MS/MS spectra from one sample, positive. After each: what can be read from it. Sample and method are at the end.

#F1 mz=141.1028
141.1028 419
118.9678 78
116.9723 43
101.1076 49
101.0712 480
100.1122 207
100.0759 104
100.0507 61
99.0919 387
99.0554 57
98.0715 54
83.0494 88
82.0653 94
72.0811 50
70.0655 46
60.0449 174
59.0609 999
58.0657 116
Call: Losses from the precursor: C2H2O to 99.0919. C7H13N2O+; most likely C7H12N2O as [M+H]+. No structure assigned. (p = 0.83). Retention 425 s.

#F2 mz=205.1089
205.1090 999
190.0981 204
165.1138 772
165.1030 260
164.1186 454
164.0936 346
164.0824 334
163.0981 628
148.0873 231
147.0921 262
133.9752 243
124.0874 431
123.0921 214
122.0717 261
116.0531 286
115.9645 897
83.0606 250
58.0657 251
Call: Losses from the precursor: C2H2O to 163.0981. Fragments with one fitting formula: 165.1138 C8H13N4+, 164.0936 C7H10N5+, 163.0981 C8H11N4+, 147.0921 C9H11N2+, 124.0874 C6H10N3+. No formula scored well. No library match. Retention 434 s.

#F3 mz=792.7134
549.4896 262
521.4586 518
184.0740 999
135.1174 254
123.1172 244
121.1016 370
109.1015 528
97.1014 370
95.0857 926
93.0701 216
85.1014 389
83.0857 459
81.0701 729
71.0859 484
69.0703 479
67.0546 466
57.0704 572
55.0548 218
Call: Fragments with one fitting formula: 109.1015 C8H13+, 95.0857 C7H11+, 81.0701 C6H9+, 71.0859 C5H11+, 57.0704 C4H9+. No formula scored well. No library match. Retention 439 s.

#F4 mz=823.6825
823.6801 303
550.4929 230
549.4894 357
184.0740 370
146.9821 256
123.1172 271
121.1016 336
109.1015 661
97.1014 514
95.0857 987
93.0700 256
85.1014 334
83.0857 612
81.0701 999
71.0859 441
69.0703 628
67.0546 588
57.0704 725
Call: Fragments with one fitting formula: 109.1015 C8H13+, 95.0857 C7H11+, 81.0701 C6H9+, 69.0703 C5H9+, 57.0704 C4H9+. No formula scored well. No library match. Retention 443 s.

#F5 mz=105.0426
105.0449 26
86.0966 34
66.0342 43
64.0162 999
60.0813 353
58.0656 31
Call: Ion formula probably C4H6N2Na+. This ion alone may not settle the call. (p = 0.90). Retention 456 s.

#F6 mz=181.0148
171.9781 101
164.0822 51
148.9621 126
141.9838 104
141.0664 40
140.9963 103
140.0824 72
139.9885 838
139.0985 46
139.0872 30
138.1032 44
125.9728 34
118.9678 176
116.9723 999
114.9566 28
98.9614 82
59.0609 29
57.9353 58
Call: Reads as inorganic or metal-containing ion. (p = 0.80). Retention 458 s.

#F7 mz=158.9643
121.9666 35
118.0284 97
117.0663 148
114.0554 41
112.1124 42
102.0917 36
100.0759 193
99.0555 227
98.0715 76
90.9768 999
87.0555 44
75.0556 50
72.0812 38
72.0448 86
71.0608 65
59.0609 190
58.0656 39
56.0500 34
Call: No formula scored well. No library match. Retention 458 s.

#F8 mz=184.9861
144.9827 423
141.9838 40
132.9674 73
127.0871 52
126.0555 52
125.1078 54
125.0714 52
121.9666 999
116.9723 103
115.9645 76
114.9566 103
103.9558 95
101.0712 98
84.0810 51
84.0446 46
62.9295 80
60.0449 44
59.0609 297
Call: Reads as inorganic or metal-containing ion. This scan alone may not settle the call. (p = 0.78). Retention 461 s.

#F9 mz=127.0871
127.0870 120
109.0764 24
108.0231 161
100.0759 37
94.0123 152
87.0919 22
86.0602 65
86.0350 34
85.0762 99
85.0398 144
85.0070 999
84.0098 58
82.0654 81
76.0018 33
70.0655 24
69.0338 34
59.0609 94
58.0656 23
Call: Losses from the precursor: C3H6 to 85.0398. Composition C6H11N2O+; not identified further. Much of the strong signal is not assigned to this ion. Retention 463 s.

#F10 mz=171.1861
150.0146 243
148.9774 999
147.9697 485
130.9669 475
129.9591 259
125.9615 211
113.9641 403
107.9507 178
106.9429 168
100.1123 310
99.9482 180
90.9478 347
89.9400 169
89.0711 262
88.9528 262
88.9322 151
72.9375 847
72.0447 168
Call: Ion formula probably C10H23N2+. This spectrum alone may not be enough to confirm it. Much of the strong signal is not assigned to this ion. Retention 464 s.

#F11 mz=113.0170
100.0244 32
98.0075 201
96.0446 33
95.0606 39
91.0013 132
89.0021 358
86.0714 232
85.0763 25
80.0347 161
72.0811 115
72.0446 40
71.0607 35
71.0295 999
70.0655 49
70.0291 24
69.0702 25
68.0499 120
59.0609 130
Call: No formula scored well. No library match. Retention 465 s.

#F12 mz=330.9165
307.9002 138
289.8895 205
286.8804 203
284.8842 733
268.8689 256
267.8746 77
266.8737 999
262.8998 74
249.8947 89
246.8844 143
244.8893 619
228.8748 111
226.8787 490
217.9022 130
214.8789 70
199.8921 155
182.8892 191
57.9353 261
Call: Reads as inorganic or metal-containing ion. (p = 0.80). Retention 466 s.

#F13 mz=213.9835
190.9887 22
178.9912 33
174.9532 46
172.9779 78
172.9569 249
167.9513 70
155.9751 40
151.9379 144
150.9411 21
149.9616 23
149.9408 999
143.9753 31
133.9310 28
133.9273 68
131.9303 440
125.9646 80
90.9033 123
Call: Reads as inorganic or metal-containing ion. (p = 0.80). Retention 467 s.

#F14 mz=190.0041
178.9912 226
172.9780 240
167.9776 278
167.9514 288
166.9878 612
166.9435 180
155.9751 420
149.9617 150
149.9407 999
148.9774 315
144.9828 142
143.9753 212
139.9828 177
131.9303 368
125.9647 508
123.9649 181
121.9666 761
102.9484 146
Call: Reads as inorganic or metal-containing ion. (p = 0.80). Retention 489 s.

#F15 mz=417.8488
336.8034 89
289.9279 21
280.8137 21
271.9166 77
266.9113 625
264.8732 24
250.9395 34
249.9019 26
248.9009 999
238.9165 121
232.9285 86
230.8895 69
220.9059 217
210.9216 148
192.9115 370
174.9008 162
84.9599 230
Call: Reads as inorganic or metal-containing ion. (p = 0.80). Retention 490 s.

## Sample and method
Sample origin: Mus musculus
Acquired on: Q Exactive
Study design: Mice were raised for 10 weeks under normal oxygen or intermittent hypoxia.
Material: aorta
Project: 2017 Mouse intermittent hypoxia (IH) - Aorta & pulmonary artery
